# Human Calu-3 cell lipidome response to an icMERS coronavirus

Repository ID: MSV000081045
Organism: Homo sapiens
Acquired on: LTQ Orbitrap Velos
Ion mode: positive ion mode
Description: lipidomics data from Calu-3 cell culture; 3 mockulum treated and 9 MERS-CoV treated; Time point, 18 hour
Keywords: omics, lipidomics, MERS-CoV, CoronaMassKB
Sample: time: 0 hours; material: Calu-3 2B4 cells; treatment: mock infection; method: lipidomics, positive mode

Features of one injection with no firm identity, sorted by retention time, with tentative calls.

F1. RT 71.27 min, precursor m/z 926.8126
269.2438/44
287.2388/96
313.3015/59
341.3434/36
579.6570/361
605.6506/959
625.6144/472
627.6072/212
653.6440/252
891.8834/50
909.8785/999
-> Best ion formula, uncertain: C59H108NO6+.

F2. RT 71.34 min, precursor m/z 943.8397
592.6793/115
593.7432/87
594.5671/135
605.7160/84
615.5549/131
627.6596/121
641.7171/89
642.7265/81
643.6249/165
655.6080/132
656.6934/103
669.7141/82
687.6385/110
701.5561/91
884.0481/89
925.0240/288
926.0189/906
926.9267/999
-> Best ion formula, uncertain: C59H111N2O6+. This ion alone may not settle the call.

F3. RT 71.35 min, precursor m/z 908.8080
95.0850/60 C7H11+
97.1006/37
109.1011/53 C8H13+
135.1170/38
184.0726/46
265.2521/122 C18H33O+
575.5019/30
577.5179/34
597.4851/37
599.4968/31
603.5338/794 C39H71O4+
604.5377/453
623.4986/41
625.5156/999 C41H69O4+
626.5189/562
651.5312/45 C43H71O4+
-> Best ion formula, uncertain: C59H106NO5+. This ion alone may not settle the call. Estimated probability 0.61.

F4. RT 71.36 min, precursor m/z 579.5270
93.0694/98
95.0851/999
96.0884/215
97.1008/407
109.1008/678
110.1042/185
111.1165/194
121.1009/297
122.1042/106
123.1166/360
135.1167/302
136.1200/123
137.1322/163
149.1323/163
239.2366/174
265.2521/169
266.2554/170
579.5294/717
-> Fragments with one fitting formula: 149.1323 C11H17+, 137.1322 C10H17+, 135.1167 C10H15+, 123.1166 C9H15+, 121.1009 C9H13+, 111.1165 C8H15+, 109.1008 C8H13+, 97.1008 C7H13+, 95.0851 C7H11+, 93.0694 C7H9+.

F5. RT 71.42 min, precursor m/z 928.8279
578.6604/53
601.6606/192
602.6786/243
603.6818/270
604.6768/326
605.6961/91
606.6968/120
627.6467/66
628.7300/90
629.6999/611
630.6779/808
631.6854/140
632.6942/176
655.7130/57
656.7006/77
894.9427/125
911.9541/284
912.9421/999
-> Best ion formula, uncertain: C59H110NO6+.

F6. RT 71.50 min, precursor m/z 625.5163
203.0994/45
269.2016/58
313.3401/45
339.3057/999 C25H39+
-> Likely formula C41H70O5 ([M+H-H2O]+, ion C41H69O4+). Class: Glycerolipids. This scan alone may not settle the call. Estimated probability 0.92.

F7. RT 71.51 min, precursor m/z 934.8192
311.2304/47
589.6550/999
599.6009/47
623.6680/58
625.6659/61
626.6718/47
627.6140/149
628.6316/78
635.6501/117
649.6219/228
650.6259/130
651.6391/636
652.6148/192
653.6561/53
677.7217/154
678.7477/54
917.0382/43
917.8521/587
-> Best ion formula, uncertain: C61H108NO5+. This scan alone may not settle the call.

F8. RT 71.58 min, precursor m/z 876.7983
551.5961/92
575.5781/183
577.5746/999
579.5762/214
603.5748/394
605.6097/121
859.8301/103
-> Ion formula C55H106NO6+; adduct and structure open. This scan alone may not settle the call.

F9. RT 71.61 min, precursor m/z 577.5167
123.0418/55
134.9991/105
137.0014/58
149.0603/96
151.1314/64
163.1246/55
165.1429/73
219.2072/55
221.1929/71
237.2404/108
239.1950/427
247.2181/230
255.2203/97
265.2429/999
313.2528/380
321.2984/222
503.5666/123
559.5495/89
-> Ion formula C37H69O4+; adduct and structure open. This scan alone may not settle the call.

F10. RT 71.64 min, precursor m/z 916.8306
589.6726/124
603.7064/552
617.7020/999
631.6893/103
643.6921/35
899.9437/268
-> Best ion formula, uncertain: C58H110NO6+. This scan alone may not settle the call.

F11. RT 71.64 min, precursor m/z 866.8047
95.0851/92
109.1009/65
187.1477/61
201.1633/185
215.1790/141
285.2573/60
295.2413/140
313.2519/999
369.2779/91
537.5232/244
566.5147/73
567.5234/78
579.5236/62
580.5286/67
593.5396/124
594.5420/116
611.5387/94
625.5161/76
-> Best ion formula, uncertain: C54H106NO6+.

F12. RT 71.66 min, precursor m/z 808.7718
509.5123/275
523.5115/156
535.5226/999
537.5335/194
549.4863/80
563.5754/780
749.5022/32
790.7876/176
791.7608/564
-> Best ion formula, uncertain: C51H102NO5+. Some main peaks are unassigned, so the spectrum may be mixed.

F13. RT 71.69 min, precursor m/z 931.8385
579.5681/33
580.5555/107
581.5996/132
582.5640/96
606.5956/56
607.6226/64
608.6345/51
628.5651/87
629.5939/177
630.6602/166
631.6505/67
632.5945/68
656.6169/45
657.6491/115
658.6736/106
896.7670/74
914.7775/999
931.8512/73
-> Best ion formula, uncertain: C58H111N2O6+. This ion alone may not settle the call. Some main peaks are unassigned, so the spectrum may be mixed.

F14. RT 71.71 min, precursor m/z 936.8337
589.5992/530
637.6008/228
651.6138/100
653.5888/36
919.8377/999 C61H109NO4+•
-> Best ion formula, uncertain: C61H110NO5+. This scan alone may not settle the call. Estimated probability 0.70.

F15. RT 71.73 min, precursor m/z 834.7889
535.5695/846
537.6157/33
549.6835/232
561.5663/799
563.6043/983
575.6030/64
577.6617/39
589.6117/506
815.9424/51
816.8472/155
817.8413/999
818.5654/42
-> Best ion formula, uncertain: C53H104NO5+.

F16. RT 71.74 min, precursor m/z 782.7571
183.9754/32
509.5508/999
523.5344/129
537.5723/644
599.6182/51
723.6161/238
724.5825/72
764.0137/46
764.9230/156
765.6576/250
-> Best ion formula, uncertain: C49H100NO5+. This scan alone may not settle the call.

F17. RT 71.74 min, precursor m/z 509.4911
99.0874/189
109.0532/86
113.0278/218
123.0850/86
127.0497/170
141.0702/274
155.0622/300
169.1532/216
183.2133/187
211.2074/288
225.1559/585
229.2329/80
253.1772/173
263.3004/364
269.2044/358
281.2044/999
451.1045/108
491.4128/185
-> Best ion formula, uncertain: C33H65O3+. This scan alone may not settle the call. Some main peaks are unassigned, so the spectrum may be mixed.

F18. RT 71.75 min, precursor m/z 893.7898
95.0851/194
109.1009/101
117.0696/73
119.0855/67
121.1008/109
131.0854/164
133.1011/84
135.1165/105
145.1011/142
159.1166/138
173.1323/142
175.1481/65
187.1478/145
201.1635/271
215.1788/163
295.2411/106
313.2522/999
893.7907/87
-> Fragments with one fitting formula: 173.1323 C13H17+, 159.1166 C12H15+, 145.1011 C11H13+, 135.1165 C10H15+, 133.1011 C10H13+, 131.0854 C10H11+, 121.1008 C9H13+, 119.0855 C9H11+, 117.0696 C9H9+, 109.1009 C8H13+, 95.0851 C7H11+.

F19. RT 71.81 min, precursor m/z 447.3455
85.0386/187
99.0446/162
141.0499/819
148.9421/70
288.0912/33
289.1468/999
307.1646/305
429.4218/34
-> Fragments with one fitting formula: 99.0446 C5H7O2+, 85.0386 C3H5N2O+.

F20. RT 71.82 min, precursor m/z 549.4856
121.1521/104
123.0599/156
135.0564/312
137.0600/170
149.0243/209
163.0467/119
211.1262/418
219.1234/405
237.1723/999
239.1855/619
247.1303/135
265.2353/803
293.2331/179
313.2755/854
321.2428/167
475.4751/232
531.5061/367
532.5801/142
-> Ion formula C35H65O4+; adduct and structure open. This scan alone may not settle the call.

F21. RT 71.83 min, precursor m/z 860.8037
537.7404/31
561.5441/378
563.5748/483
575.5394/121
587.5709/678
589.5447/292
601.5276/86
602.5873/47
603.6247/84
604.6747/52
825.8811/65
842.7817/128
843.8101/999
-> Best ion formula, uncertain: C55H106NO5+.

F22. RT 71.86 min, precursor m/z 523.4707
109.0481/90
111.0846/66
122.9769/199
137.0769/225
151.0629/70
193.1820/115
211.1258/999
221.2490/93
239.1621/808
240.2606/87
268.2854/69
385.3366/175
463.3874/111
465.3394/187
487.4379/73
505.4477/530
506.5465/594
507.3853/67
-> Ion formula C33H63O4+; adduct and structure open. This scan alone may not settle the call.

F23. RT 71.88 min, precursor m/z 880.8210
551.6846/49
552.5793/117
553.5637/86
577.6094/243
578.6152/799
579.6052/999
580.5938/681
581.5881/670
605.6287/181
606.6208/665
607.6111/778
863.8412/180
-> Best ion formula, uncertain: C55H108NO6+. The selected precursor is its M+2 isotope peak.

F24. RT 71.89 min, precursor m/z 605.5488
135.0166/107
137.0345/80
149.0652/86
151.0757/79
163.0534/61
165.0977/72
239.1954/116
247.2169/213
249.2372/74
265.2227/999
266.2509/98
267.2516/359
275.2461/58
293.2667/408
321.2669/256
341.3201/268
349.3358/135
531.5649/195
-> Ion formula C39H73O4+; adduct and structure open. This scan alone may not settle the call.

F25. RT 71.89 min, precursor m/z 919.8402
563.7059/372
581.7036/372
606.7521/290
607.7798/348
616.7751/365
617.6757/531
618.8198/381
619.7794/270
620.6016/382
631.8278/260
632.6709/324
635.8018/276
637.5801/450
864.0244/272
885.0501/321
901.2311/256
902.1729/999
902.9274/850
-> Best ion formula, uncertain: C57H111N2O6+. This ion alone may not settle the call.
